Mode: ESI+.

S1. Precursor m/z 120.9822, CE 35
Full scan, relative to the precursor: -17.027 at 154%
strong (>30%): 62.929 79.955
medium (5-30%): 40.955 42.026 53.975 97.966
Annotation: Likely inorganic or metal-containing ion. A better scan would help confirm this. RT = 8.8 min

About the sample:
Organism or sample type: Homo sapiens
Acquired on: Thermo Orbitrap Fusion Lumos Tribrid
Treatment: untreated control
Health: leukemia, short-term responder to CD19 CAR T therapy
Material: CAR-T cells
Method: HILIC positive mode
Sample metadata: outcome: Short term responders
Data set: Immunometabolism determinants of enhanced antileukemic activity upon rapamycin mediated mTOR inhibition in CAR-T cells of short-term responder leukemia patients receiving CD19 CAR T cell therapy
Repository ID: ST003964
